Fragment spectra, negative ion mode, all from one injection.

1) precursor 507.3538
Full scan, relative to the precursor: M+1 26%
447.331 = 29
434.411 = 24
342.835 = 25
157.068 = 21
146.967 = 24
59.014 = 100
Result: Tentative formulas, best first: C26H51O9- 0.17. Retention 25.9 min. Energy setting: 30.

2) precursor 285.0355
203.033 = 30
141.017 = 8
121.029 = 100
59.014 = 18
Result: Tentative formulas, best first: C10H9N2O8- 0.26. The spectrum may be mixed. Retention 25.9 min. Energy setting: 30.

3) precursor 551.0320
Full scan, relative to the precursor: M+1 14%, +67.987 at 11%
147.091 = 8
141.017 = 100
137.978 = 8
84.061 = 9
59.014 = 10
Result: Probably not a sample metabolite as such: salt cluster ion, C14H21O14Na6-. A better scan would help confirm this. (p = 0.92). Retention 25.9 min. Energy setting: 30.

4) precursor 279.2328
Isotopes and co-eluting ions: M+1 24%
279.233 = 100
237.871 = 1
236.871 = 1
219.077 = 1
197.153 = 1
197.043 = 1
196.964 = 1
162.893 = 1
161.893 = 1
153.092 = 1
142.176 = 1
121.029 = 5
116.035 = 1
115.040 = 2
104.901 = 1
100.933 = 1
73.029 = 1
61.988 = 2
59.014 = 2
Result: The ion is C18H31O2-. Retention 26.0 min. Energy setting: 30.

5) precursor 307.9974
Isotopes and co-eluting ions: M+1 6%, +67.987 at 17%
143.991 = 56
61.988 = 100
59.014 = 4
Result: Probably not a sample metabolite as such: salt cluster ion, C6H9NO9Na3-. (p = 0.97). Retention 26.0 min. Energy setting: 30.

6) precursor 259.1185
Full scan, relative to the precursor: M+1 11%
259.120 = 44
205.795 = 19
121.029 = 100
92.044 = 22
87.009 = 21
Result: Ion formula probably C12H19O6-. (p = 0.75). Retention 26.0 min. Energy setting: 30.
Peaks: m/z 259.120 C12H19O6- precursor | m/z 121.029 C7H5O2- | m/z 87.009 C3H3O3-

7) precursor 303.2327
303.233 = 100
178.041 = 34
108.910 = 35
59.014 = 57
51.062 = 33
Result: Ion formula probably C20H31O2-. The spectrum may be mixed. Retention 26.0 min. Energy setting: 30.

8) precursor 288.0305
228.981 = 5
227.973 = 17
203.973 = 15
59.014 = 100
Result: Tentative formulas, best first: C7H15NO7PS- 0.13. The spectrum may be mixed. Retention 26.0 min. Energy setting: 30.

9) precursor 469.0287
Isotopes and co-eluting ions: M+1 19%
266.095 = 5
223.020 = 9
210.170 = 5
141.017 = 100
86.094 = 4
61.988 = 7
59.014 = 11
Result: Probably not a sample metabolite as such: salt cluster ion, C12H18O12Na5-. (p = 0.92). Retention 26.0 min. Energy setting: 30.

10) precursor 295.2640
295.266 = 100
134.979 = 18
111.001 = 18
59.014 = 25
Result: Ion formula probably C19H35O2-. The spectrum may be mixed. Retention 26.0 min. Energy setting: 30.

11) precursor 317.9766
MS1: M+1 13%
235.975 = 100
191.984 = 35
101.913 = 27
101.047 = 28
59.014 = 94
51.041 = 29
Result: Probably not a sample metabolite as such: salt cluster ion, C6H11NO8PNaK-. A better scan would help confirm this. (p = 0.93). Retention 26.0 min. Energy setting: 30.

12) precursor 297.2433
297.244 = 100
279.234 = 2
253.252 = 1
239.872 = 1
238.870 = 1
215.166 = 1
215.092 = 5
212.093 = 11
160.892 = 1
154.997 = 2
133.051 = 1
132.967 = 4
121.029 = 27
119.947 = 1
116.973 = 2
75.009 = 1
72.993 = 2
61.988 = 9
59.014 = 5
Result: The ion is C18H33O3-. The spectrum may be mixed. Retention 26.0 min. Energy setting: 30.

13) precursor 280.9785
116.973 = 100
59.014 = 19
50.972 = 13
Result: Probably not a sample metabolite as such: salt cluster ion, C6H9O6ClNa3-. (p = 0.94) The spectrum may be mixed. Retention 26.0 min. Energy setting: 30.

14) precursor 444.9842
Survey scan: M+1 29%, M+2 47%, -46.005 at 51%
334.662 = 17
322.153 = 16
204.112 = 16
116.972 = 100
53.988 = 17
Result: Reads as inorganic or metal-containing ion. (p = 0.65). Retention 26.0 min. Energy setting: 30.

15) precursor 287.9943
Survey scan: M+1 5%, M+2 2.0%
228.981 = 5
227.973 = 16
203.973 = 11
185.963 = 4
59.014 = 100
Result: Mass differences fit C2H4O2 to 227.973. Tentative formulas, best first: C8H8N3O5P2- 0.68. Top candidate: [M-H]- of C8H9N3O5P2. If C8H8N3O5P2-: main product ions: 227.973 C6H4N3O3P2-, 203.973 C4H4N3O3P2-, 59.014 C2H3O2-. Retention 26.0 min. Energy setting: 30.

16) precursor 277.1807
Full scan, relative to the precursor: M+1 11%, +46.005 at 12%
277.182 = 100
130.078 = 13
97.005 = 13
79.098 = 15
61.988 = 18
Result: Ion formula probably C17H25O3-. A better scan would help confirm this. Retention 26.0 min. Energy setting: 30.

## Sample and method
Species: Caenorhabditis elegans
Instrument: Thermo Orbitrap ID-X Tribrid
Sample: medium: NGM plates with OP50, 51 mM NaCl; time: day 1 adult; method: negative mode lipidomics, C18; material: whole worms (day 1 adults); genotype: osm-8(dr170) mutant; sample source: C.Elegans tissue
Title: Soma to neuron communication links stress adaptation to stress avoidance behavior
